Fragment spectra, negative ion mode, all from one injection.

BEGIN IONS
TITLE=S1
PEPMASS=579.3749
283.264 100 C18H35O2-
78.958 73
253.093 14 C9H17O8-
59.013 14
255.233 11 C16H31O2-
152.995 10
284.267 6
125.096 5
END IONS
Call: Tentative composition C29H55O11-. Estimated probability 0.79. Energy setting: 27.5.

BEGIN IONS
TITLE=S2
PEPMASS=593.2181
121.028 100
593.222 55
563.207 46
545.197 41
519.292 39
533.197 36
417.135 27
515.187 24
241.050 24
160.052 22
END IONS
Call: Tentative composition C36H33O8-. Energy setting: 27.5.

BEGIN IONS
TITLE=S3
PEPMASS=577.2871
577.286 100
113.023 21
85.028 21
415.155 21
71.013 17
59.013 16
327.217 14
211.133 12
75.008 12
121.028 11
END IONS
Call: Tentative formulas, best first: C28H41N4O9-, score 0.15. Energy setting: 27.5.

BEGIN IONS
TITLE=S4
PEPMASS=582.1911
304.061 100
272.089 89 C10H14N3O6-
582.191 77 C21H36N5O10S2- (precursor)
128.034 73
143.045 40
146.081 29
254.078 18
175.017 17
309.094 15 C10H17N2O9-
105.996 14
END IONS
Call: C21H36N5O10S2-; most likely C21H37N5O10S2 as [M-H]-. No structure assigned. Estimated probability 0.76. Energy setting: 27.5.

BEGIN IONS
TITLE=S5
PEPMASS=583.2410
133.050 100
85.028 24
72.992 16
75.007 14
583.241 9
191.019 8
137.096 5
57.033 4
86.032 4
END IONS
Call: Tentative formulas, best first: C29H35N4O9-, score 0.09. Energy setting: 27.5.

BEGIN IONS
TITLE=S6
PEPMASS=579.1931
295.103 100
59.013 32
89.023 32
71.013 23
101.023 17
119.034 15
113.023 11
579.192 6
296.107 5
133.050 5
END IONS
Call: C24H35O16-; most likely C24H36O16 as [M-H]-. No structure assigned. Energy setting: 27.5.

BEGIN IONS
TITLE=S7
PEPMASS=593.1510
285.040 100
593.151 79 C27H29O15- (precursor)
284.033 72 C15H8O6-•
255.030 63
227.034 38
229.050 12 C13H9O4-
257.045 8
286.043 8
256.035 7
END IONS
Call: Tentatively kaempferol-3-O-rutinoside, CC1OC(OCC2OC(Oc3c(-c4ccc(O)cc4)oc4cc(O)cc(O)c4c3=O)C(O)C(O)C2O)C(O)C(O)C1O or a related isomer (C27H30O15, [M-H]-). Likely class: Flavonoids. Estimated probability 0.67. Energy setting: 27.5.
Chance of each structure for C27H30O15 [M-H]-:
kaempferol-3-O-rutinoside, CC1OC(OCC2OC(Oc3c(-c4ccc(O)cc4)oc4cc(O)cc(O)c4c3=O)C(O)C(O)C2O)C(O)C(O)C1O 0.67
Kaempferol-3-O-glucoside-3''-rhamnoside, CC1OC(OC2C(O)C(CO)OC(Oc3c(-c4ccc(O)cc4)oc4cc(O)cc(O)c4c3=O)C2O)C(O)C(O)C1O 0.03
Kaempferol-7-O-neohesperidoside, CC1OC(OC2C(Oc3c(-c4ccc(O)cc4)oc4cc(O)cc(O)c4c3=O)OC(CO)C(O)C2O)C(O)C(O)C1O 0.03
something else 0.27

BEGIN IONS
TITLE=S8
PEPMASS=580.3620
281.249 100 C18H33O2-
506.325 27 C25H49NO7P-
59.013 15
282.252 8
78.958 6
END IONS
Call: Tentatively the lipid LPC 18:1 (C26H52NO7P, [M+CH3COO]-). Estimated probability 0.58. Energy setting: 27.5.

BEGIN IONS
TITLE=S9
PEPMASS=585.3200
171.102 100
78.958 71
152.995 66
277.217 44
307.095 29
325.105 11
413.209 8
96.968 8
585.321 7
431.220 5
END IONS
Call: Ion formula C30H50O9P-; adduct and structure open. Energy setting: 27.5.

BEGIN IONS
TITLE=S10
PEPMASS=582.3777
283.264 100 C18H35O2-
508.341 23 C25H51NO7P-
59.013 15
284.268 10
78.958 8
END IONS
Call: Tentative composition C28H57NO9P-. The call may need more than this one scan. Estimated probability 0.73. Energy setting: 27.5.

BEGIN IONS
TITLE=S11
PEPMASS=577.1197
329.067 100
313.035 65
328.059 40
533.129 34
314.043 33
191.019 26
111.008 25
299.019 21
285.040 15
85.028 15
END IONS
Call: [M-H]- of C26H26O15; probably tricin 7-(6-malonylglucoside), COc1cc(-c2cc(=O)c3c(O)cc(OC4OC(COC(=O)CC(=O)O)C(O)C(O)C4O)cc3o2)cc(OC)c1O or a near isomer. Energy setting: 27.5.

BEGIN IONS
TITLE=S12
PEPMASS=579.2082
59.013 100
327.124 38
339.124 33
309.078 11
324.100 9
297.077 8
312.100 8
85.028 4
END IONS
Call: Ion formula C28H35O13-; adduct and structure open. Energy setting: 27.5.

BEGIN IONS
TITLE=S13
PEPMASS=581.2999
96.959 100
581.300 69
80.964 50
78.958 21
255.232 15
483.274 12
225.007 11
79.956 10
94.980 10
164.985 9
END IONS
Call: Tentative composition C27H49O11S-. The call may need more than this one scan. Energy setting: 27.5.

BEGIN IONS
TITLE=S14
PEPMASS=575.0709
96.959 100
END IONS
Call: Reads as inorganic or metal-containing ion. Estimated probability 0.80. Energy setting: 27.5.

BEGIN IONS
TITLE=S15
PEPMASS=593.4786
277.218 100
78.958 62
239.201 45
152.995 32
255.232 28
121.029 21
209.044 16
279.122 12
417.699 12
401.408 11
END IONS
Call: Ion formula C36H65O6-; adduct and structure open. Energy setting: 27.5.

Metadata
Study organism: Cucurbita moschata
Instrument: Q Exactive
Project: Reference metabolome of Cucurbita moschata, several tissues, redundant spectra removed
